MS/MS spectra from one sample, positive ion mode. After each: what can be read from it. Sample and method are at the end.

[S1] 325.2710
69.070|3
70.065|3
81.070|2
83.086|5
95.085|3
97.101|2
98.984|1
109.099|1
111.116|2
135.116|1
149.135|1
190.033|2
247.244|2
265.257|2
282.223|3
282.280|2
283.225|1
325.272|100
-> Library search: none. Formula: undetermined. Neutral losses: C3H6 to 283.225. Low-mass fragments fit 95.085 C7H11+, 83.086 C6H11+, 81.070 C6H9+, 70.065 C4H8N+, 69.070 C5H9+. Retention 1840 s.

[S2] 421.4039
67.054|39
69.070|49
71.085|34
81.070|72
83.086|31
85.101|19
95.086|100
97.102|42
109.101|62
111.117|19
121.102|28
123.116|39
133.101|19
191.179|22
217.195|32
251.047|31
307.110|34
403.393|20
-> A weak lead: FA 28:2, C28H52O2, [M+H]+. Estimated probability 0.65. Retention 1837 s.
Annotated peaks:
  m/z 67.054 C5H7+
  m/z 69.070 C5H9+
  m/z 71.085 C5H11+
  m/z 81.070 C6H9+
  m/z 83.086 C6H11+
  m/z 85.101 C6H13+
  m/z 95.086 C7H11+
  m/z 97.102 C7H13+
  m/z 109.101 C8H13+
  m/z 111.117 C8H15+
  m/z 121.102 C9H13+
  m/z 123.116 C9H15+
  m/z 133.101 C10H13+
  m/z 191.179 C14H23+
  m/z 217.195 C16H25+
  m/z 403.393 C28H51O+

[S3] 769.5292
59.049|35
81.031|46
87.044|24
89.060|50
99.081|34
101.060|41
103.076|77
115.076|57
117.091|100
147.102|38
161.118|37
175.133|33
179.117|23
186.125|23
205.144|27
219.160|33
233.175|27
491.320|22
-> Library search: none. Formula: undetermined. Low-mass fragments fit 161.118 C8H17O3+, 147.102 C7H15O3+, 117.091 C6H13O2+, 115.076 C6H11O2+, 103.076 C5H11O2+, 101.060 C5H9O2+, 99.081 C6H11O+, 89.060 C4H9O2+, 87.044 C4H7O2+, 59.049 C3H7O+. Retention 1841 s.

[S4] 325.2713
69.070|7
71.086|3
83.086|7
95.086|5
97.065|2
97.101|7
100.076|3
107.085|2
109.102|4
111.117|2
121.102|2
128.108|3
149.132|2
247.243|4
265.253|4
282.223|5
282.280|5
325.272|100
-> C18H38NaO3+; most likely C18H38O3 as [M+Na]+. No structure assigned. Another ion of the same compound would help confirm this. Estimated probability 0.71. Retention 1836 s.
Annotated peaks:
  m/z 69.070 C5H9+
  m/z 71.086 C5H11+
  m/z 83.086 C6H11+
  m/z 95.086 C7H11+
  m/z 97.065 C6H9O+
  m/z 97.101 C7H13+
  m/z 107.085 C8H11+
  m/z 109.102 C8H13+
  m/z 111.117 C8H15+
  m/z 121.102 C9H13+
  m/z 149.132 C11H17+
  m/z 247.243 C18H31+
  m/z 265.253 C18H33O+
  m/z 325.272 C18H38NaO3+ precursor

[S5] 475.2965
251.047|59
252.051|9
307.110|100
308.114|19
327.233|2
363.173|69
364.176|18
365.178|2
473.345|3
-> C28H44O4P+; most likely C28H43O4P as [M+H]+. No structure assigned. Estimated probability 0.90. Retention 1836 s.
Annotated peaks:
  m/z 251.047 C12H12O4P+
  m/z 307.110 C16H20O4P+
  m/z 363.173 C20H28O4P+
Structure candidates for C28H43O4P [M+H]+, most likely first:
  bis(2,4-ditert-butylphenyl) hydrogen phosphate, CC(C)(C)c1ccc(OP(=O)(O)Oc2ccc(C(C)(C)C)cc2C(C)(C)C)c(C(C)(C)C)c1 30%
  bis(2,6-ditert-butylphenyl) hydrogen phosphate, CC(C)(C)c1cccc(C(C)(C)C)c1OP(=O)(O)Oc1c(C(C)(C)C)cccc1C(C)(C)C 7%
  CC(C)(C)CC(C)(C)c1ccc(OP(=O)(O)Oc2ccc(C(C)(C)CC(C)(C)C)cc2)cc1 4%
  bis(3,5-ditert-butylphenyl) hydrogen phosphate, CC(C)(C)c1cc(OP(=O)(O)Oc2cc(C(C)(C)C)cc(C(C)(C)C)c2)cc(C(C)(C)C)c1 3%
  something else 56%

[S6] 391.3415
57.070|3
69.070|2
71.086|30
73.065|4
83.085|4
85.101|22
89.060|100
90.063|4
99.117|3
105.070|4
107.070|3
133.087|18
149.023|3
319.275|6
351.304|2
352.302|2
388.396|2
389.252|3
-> Tentatively 2-[2-[2-(2-tetradecoxyethoxy)ethoxy]ethoxy]ethanol, CCCCCCCCCCCCCCOCCOCCOCCOCCO or a related isomer (C22H46O5, [M+H]+). Estimated probability 0.63. Retention 1826 s.
Annotated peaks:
  m/z 71.086 C5H11+
  m/z 85.101 C6H13+
Structure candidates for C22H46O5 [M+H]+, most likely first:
  2-[2-[2-(2-tetradecoxyethoxy)ethoxy]ethoxy]ethanol, CCCCCCCCCCCCCCOCCOCCOCCOCCO 63%
  something else 37%

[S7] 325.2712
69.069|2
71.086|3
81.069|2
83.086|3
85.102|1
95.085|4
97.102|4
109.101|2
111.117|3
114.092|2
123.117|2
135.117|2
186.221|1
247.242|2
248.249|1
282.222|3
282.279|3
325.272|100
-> C18H38NaO3+; most likely C18H38O3 as [M+Na]+. No structure assigned. Another ion of the same compound would help confirm this. Estimated probability 0.76. Retention 1838 s.
Annotated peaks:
  m/z 69.069 C5H9+
  m/z 71.086 C5H11+
  m/z 81.069 C6H9+
  m/z 83.086 C6H11+
  m/z 85.102 C6H13+
  m/z 95.085 C7H11+
  m/z 97.102 C7H13+
  m/z 109.101 C8H13+
  m/z 111.117 C8H15+
  m/z 123.117 C9H15+
  m/z 135.117 C10H15+
  m/z 247.242 C18H31+
  m/z 325.272 C18H38NaO3+ precursor

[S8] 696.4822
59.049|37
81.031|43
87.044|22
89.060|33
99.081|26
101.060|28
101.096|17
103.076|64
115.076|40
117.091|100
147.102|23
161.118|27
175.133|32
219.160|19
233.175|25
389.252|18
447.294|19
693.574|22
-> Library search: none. Formula: undetermined. Low-mass fragments fit 161.118 C8H17O3+, 147.102 C7H15O3+, 117.091 C6H13O2+, 115.076 C6H11O2+, 103.076 C5H11O2+, 101.096 C6H13O+, 101.060 C5H9O2+, 99.081 C6H11O+, 89.060 C4H9O2+, 87.044 C4H7O2+, 59.049 C3H7O+. Retention 1840 s.

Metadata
Source: Streptomyces
Acquired on: maXis
Preparation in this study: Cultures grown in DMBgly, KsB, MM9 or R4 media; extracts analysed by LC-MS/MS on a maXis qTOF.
This injection: strain: SW4; medium: R4
Study: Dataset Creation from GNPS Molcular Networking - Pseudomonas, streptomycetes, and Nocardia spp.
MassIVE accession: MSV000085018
